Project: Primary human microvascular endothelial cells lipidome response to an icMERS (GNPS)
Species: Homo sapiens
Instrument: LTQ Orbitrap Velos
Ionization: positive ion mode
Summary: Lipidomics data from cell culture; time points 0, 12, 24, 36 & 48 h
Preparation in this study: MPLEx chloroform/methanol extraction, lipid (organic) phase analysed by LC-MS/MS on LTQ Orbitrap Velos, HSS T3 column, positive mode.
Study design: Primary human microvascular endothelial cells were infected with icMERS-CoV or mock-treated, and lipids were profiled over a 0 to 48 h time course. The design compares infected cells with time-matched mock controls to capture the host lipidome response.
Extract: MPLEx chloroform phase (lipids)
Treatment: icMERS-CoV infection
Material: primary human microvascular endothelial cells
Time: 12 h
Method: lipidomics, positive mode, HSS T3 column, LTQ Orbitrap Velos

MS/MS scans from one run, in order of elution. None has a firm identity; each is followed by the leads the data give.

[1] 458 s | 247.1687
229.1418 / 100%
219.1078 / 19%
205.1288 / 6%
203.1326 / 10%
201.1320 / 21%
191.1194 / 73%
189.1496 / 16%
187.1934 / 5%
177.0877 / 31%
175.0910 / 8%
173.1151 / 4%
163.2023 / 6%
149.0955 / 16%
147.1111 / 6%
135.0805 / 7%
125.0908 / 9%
Composition C16H23O2+; not identified further. This scan alone may not settle the call. Much of the strong signal is not assigned to this ion.

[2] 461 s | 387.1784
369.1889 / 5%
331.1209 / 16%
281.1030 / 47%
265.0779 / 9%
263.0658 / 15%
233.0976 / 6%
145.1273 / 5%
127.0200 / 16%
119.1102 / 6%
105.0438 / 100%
Tentative composition C22H27O6+. This scan alone may not settle the call. Much of the strong signal is not assigned to this ion.

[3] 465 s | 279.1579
149.0228 / 100% C8H5O3+
Likely formula C16H22O4 ([M+H]+, ion C16H23O4+). Likely class: Benzene and substituted derivatives.
Ranked candidates for C16H22O4 [M+H]+: Dibutyl phthalate, CCCCOC(=O)c1ccccc1C(=O)OCCCC (30%); Diisobutyl phthalate, CC(C)COC(=O)c1ccccc1C(=O)OCC(C)C (7%); MEHP, CCCCC(CC)COC(=O)c1ccccc1C(=O)O (5%); not listed (58%)

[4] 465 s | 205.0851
205.0858 / 100% C12H13O3+ precursor
187.1479 / 5%
187.1115 / 21%
177.1269 / 60%
177.0905 / 57% C11H13O2+ (CO lost)
177.0541 / 31% C10H9O3+ (C2H4 lost)
176.0822 / 3%
163.1484 / 4%
163.1113 / 10%
163.0738 / 3% C10H11O2+ (C2H2O lost)
159.1164 / 3%
159.0802 / 12% C11H11O+ (CH2O2 lost)
149.1319 / 13%
149.0954 / 16% C10H13O+ (C2O2 lost)
149.0593 / 53% C9H9O2+ (C3H4O lost)
135.1165 / 12%
135.0800 / 26% C9H11O+ (C3H2O2 lost)
121.1007 / 8% C9H13+ (C3O3 lost)
109.1001 / 5%
107.0853 / 4% C8H11+ (C4H2O3 lost)
107.0485 / 9% C7H7O+ (C5H6O2 lost)
Tentative composition C12H13O3+.
Ranked candidates for C12H14O4 [M+H-H2O]+: 4-(4-ethoxyphenyl)-4-oxobutanoic acid, CCOc1ccc(C(=O)CCC(=O)O)cc1 (17%); not listed (83%)

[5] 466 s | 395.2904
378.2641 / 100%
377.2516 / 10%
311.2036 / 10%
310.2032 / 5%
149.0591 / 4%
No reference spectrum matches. Candidate ion formulas, none certain: C22H39N2O4+, score 0.62. Under C22H39N2O4+: fragments: 378.2641 C22H36NO4+, 149.0591 C9H9O2+. Neutral losses: NH3 to 378.2641.

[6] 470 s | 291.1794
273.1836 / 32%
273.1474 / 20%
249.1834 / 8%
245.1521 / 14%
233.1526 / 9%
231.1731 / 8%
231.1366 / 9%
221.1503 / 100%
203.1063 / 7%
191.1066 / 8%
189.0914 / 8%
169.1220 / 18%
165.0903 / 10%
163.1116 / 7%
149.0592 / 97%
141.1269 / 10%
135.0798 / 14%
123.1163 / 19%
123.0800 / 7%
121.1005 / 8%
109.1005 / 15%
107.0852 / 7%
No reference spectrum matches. Formula: undetermined. Fragments with one fitting formula: 169.1220 C10H17O2+, 163.1116 C11H15O+, 123.1163 C9H15+, 109.1005 C8H13+.

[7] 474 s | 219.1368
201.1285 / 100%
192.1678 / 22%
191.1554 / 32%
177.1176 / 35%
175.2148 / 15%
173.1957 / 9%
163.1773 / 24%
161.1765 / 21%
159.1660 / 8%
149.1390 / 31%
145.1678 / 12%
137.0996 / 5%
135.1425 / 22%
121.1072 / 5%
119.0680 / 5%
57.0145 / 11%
Composition C14H19O2+; not identified further. This scan alone may not settle the call.

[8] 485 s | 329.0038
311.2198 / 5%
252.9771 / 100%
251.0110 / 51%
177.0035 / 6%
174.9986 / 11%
Reads as inorganic or metal-containing ion.
